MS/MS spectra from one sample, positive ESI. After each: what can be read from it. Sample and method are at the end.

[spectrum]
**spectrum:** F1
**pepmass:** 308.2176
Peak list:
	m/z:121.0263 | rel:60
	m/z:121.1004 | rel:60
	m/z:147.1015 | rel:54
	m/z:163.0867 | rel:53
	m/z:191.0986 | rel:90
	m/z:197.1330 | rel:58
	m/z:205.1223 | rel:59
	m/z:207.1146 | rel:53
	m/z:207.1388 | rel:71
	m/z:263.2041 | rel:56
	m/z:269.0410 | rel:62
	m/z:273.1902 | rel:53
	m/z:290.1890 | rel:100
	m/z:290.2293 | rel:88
Ion formula probably C18H30NO3+. A better scan would help confirm this. tR 3.8 min.

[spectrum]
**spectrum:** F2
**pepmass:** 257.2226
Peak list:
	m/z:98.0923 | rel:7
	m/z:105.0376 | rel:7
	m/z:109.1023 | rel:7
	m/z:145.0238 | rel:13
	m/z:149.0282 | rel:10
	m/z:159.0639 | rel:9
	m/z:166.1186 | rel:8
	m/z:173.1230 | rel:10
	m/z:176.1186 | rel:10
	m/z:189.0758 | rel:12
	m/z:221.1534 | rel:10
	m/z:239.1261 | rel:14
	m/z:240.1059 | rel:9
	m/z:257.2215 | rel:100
Fragments with one fitting formula: 109.1023 C8H13+. tR 3.2 min.

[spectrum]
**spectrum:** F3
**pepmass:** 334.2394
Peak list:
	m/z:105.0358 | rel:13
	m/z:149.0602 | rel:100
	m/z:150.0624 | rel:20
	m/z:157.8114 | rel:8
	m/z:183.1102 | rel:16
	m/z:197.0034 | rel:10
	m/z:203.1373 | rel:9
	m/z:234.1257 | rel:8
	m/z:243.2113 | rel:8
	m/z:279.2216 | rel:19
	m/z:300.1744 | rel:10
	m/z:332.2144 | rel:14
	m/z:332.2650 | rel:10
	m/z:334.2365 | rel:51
Formula candidates: C20H32NO3+ (score 0.13, explains 32%). tR 4.8 min.

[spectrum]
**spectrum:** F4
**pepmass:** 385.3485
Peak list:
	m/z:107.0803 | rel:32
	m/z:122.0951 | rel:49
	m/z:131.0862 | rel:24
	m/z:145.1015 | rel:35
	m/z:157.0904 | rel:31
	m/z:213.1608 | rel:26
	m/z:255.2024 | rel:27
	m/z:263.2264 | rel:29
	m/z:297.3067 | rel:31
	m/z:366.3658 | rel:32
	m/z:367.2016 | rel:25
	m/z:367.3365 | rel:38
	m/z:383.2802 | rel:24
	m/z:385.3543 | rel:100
Losses from the precursor: H2O to 367.3365. Fragments with one fitting formula: 131.0862 C10H11+, 107.0803 C3H11N2O2+. tR 8.6 min.

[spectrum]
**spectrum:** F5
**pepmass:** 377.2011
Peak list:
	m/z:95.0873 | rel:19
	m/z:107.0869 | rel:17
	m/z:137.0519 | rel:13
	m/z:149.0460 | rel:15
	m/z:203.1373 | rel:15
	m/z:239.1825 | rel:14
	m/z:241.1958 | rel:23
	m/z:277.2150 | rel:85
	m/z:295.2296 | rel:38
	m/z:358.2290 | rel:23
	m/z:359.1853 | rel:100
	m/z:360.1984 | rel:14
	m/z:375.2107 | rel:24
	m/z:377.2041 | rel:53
Fragments with one fitting formula: 107.0869 C8H11+, 95.0873 C7H11+. tR 4.2 min.

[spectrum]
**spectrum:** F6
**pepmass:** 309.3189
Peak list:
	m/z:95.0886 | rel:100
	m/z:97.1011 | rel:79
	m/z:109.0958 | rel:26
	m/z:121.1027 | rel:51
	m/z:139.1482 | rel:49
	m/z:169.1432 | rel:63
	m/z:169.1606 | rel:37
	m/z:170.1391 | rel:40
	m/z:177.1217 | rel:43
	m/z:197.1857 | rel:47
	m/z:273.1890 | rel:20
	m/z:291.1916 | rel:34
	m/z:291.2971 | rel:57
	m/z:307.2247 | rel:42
Fragments with one fitting formula: 169.1606 C11H21O+, 97.1011 C7H13+. tR 8.9 min.

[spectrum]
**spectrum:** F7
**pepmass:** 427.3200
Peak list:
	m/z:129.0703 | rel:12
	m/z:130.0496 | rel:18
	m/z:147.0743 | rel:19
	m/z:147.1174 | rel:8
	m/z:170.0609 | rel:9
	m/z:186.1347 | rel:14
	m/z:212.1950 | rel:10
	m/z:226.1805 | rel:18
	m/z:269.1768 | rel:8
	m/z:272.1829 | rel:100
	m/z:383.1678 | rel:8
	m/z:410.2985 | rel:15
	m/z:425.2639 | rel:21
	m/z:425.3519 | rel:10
Fragments with one fitting formula: 147.1174 C11H15+, 129.0703 C10H9+. tR 4.9 min.

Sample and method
Species: Homo sapiens
Instrument: maXis
Preparation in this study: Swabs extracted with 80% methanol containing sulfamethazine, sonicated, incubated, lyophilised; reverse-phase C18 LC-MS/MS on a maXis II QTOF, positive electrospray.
Run details: extract: 80% methanol; material: skin swab; method: reverse phase C18, positive ESI, maXis II; treatment: decomposition of donor body outdoors; clinical group: deceased
Study: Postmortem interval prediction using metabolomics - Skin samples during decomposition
